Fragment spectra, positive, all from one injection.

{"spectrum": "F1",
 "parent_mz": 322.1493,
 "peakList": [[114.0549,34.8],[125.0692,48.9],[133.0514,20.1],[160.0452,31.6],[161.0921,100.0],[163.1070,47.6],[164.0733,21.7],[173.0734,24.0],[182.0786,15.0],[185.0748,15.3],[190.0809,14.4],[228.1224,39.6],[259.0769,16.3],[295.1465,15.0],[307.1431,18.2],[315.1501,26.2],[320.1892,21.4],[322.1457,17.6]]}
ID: Ion formula probably C13H24NO8+. The call may need more than this one scan. Some main peaks are unassigned, so the spectrum may be mixed. Retention time: 2.1 min.

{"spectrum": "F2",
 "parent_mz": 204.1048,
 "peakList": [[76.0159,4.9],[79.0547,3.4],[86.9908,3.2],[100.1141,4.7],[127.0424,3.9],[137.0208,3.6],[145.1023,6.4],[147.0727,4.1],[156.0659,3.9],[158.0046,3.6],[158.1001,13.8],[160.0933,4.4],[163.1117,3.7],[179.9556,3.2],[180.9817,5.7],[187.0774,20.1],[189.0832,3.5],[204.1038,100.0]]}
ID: Neutral losses: CH2O2 to 158.1001. Formula: undetermined. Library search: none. Retention time: 2.2 min.

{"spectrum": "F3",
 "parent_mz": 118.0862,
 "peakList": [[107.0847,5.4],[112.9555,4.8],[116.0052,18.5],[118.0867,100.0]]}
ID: Composition C5H12NO2+; not identified further. Retention time: 2.2 min.

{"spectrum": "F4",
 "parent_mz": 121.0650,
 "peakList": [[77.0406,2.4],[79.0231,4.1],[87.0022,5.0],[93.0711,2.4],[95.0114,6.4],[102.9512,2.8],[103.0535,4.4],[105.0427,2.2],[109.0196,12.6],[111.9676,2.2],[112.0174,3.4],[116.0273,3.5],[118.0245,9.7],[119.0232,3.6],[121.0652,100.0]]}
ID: Ion formula probably C8H9O+. This scan alone may not settle the call. Retention time: 2.2 min.

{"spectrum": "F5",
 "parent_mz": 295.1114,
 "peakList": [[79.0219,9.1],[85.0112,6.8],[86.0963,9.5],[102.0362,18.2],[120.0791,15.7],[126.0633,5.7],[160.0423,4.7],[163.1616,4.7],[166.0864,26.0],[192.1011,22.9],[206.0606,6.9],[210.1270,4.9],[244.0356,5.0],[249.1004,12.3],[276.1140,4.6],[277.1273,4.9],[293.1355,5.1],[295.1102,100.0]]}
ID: Ion formula probably C14H19N2O3S+. This scan alone may not settle the call. Retention time: 2.3 min.

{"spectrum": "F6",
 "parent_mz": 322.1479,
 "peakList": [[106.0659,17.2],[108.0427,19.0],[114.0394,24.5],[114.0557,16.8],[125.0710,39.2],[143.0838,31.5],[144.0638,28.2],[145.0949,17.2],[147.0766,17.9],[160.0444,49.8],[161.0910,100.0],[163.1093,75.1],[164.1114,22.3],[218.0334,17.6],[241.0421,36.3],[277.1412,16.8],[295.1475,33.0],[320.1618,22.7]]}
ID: Small ions: 147.0766 C5H11N2O3+, 125.0710 C6H9N2O+, 114.0557 C5H8NO2+, 106.0659 C7H8N+. Formula: undetermined. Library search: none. Retention time: 2.2 min.

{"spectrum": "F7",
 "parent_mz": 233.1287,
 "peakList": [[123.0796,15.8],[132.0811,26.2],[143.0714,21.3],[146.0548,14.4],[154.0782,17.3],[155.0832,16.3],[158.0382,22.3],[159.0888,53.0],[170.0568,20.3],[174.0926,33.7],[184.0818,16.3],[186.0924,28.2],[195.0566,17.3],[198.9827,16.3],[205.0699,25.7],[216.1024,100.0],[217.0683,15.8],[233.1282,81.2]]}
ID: Tentatively Tryptophan ethyl ester, CCOC(=O)C(N)Cc1c[nH]c2ccccc12 or a related isomer (C13H16N2O2, [M+H]+). Retention time: 2.2 min.

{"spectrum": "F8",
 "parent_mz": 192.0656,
 "peakList": [[87.0365,2.7],[92.0623,2.2],[128.0496,12.4,"C9H6N+ (loss of CH2O2 + H2O)"],[129.0531,2.6],[132.0456,5.0],[144.9793,2.4],[146.0603,100.0,"C9H8NO+ (loss of CH2O2)"],[147.0659,9.9],[164.0719,3.0],[168.9750,3.2],[174.0046,2.1],[174.0554,28.9,"C10H8NO2+ (loss of H2O)"],[175.9484,2.1],[192.0659,37.8,"C10H10NO3+ (precursor)"]]}
ID: [M+H]+ of C10H9NO3; best candidate, uncertain: (2-oxo-2,3-dihydro-1H-indol-3-yl)acetic acid, O=C(O)CC1C(O)=Nc2ccccc21. This scan alone may not settle the call. Retention time: 2.1 min.
Chance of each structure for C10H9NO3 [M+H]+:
- (2-oxo-2,3-dihydro-1H-indol-3-yl)acetic acid, O=C(O)CC1C(O)=Nc2ccccc21 (57%)
- 5-hydroxyindole-3-acetic acid, O=C(O)Cc1c[nH]c2ccc(O)cc12 (4%)
- something else (39%)

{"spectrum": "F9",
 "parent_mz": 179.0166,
 "peakList": [[91.0540,4.6],[93.0680,4.1],[98.0604,5.5],[101.0031,100.0,"C2H6NaOS+ (loss of C2H6OS)"],[119.0470,11.1],[125.0100,5.9,"C3H9OS2+ (loss of CH3NaO)"],[135.9545,5.9],[140.9517,5.0],[146.0084,7.2],[147.0034,4.6],[151.0978,8.3],[152.0798,5.5],[152.9554,7.0],[157.0995,5.9],[157.9779,5.5],[160.0771,4.6],[169.0491,6.8],[177.0504,4.1]]}
ID: Ion formula probably C4H12NaO2S2+. This scan alone may not settle the call. Retention time: 2.2 min.

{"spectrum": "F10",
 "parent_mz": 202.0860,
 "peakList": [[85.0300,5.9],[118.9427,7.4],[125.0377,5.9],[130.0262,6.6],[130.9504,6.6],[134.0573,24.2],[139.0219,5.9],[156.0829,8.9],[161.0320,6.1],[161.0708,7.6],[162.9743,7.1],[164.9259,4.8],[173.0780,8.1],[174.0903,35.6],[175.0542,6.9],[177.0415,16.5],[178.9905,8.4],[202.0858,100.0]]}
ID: Ion formula probably C12H12NO2+. This scan alone may not settle the call. Retention time: 2.3 min.

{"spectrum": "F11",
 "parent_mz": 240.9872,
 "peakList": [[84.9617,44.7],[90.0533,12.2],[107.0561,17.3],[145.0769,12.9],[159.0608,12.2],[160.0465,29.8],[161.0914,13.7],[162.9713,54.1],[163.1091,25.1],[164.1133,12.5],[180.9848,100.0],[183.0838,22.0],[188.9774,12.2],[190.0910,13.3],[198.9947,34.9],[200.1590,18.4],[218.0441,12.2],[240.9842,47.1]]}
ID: Formula: undetermined. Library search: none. Retention time: 2.2 min.

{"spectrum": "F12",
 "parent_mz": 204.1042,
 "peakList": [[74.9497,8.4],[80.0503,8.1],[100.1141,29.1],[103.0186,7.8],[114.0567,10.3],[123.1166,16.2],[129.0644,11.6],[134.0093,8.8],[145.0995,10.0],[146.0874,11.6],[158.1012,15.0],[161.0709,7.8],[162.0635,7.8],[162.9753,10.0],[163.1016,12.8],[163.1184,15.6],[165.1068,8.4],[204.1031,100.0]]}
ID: Small ions: 123.1166 C9H15+, 80.0503 C5H6N+. Formula: undetermined. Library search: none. Retention time: 2.2 min.

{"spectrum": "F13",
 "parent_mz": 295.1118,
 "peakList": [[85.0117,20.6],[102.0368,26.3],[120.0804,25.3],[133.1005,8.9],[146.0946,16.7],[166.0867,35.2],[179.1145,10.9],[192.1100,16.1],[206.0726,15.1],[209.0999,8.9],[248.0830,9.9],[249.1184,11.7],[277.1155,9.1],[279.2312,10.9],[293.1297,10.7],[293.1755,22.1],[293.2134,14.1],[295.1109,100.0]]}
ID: Ion formula probably C14H19N2O3S+. This scan alone may not settle the call. Retention time: 2.3 min.

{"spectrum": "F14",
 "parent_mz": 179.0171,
 "peakList": [[92.0590,5.5],[92.8880,5.5],[101.0029,100.0,"C2H6NaOS+ (loss of C2H6OS)"],[101.9521,10.3],[119.0479,16.1],[127.0096,8.0],[137.9259,9.8],[138.0906,5.2],[150.9703,4.9],[151.1549,6.3],[152.9691,4.3],[174.9851,4.3]]}
ID: Ion formula probably C4H12NaO2S2+. This scan alone may not settle the call. Retention time: 2.3 min.

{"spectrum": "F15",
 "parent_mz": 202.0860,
 "peakList": [[84.9609,2.8],[87.0318,3.1],[118.9852,2.3],[131.0506,2.9],[134.0608,30.0,"C8H8NO+ (loss of C4H4O)"],[146.0611,6.8,"C9H8NO+ (loss of C3H4O)"],[147.0775,3.1],[156.0823,2.8],[158.0605,3.5,"C10H8NO+ (loss of C2H4O)"],[159.0688,7.5,"C10H9NO+•"],[160.0779,2.7],[173.0896,3.5],[174.0886,22.0],[180.9876,3.3],[184.1343,2.9],[187.1194,3.3],[196.0053,3.6],[202.0858,100.0,"C12H12NO2+ (precursor)"]]}
ID: Ion formula probably C12H12NO2+. Retention time: 2.3 min.

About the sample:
Sample origin: Mus musculus
Mass spectrometer: maXis
Study: CalTech murine model autism study
MassIVE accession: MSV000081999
